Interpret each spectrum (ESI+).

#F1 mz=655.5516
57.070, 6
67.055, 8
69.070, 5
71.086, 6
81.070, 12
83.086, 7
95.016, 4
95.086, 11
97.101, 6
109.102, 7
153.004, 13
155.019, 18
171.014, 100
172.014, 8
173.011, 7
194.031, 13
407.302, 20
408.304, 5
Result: Formula: undetermined. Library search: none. Elutes at 378 s.

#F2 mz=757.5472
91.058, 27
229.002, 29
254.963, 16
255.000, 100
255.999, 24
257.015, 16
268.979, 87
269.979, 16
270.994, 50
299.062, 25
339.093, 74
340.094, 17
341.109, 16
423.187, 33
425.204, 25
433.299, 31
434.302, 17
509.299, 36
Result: Formula: undetermined. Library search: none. Elutes at 384 s.

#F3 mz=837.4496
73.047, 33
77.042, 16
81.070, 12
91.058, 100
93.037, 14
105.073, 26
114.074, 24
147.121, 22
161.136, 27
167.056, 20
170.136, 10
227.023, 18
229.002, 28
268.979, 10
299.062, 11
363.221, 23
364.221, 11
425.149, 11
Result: Formula: undetermined. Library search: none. Elutes at 386 s.

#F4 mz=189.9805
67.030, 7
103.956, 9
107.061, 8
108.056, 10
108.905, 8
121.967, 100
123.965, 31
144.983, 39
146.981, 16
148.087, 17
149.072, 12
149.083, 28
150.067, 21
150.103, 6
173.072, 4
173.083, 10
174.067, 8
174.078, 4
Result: Formula: undetermined. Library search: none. Elutes at 390 s.

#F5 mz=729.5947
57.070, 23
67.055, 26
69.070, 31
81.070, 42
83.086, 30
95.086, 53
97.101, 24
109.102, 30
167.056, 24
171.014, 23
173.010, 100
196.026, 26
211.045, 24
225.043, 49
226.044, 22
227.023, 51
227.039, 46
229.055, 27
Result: Formula: undetermined. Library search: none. Elutes at 391 s.

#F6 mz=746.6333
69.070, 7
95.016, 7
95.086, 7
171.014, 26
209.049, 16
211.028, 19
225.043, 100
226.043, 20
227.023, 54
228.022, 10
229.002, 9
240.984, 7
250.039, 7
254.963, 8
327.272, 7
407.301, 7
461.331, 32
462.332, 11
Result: Formula: undetermined. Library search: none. Elutes at 391 s.

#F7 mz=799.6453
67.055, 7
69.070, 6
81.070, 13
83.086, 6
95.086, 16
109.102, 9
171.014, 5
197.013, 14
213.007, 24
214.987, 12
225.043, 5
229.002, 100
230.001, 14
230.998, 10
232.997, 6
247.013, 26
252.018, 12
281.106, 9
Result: Formula: undetermined. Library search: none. Elutes at 393 s.

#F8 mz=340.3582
57.070, 12 <C4H9+>
69.070, 11 <C5H9+>
71.086, 5 <C5H11+>
73.029, 4
81.070, 9 <C6H9+>
83.086, 6 <C6H11+>
86.060, 14 <C4H8NO+>
87.044, 42
88.076, 14 <C4H10NO+>
89.060, 6
95.086, 10 <C7H11+>
102.092, 10 <C5H12NO+>
109.102, 6 <C8H13+>
123.117, 3 <C9H15+>
131.071, 3
170.876, 3
219.123, 4
340.358, 100 <C22H46NO+ precursor>
Result: Tentative composition C22H46NO+. May be an in-source fragment. Elutes at 394 s.

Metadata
Mass spectrometer: Q-Exactive
Study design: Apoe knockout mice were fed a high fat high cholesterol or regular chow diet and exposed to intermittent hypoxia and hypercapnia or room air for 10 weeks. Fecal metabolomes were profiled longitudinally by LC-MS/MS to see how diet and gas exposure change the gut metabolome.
This injection: run type: blank
Dataset: ApoEKO IHC mousegut
MassIVE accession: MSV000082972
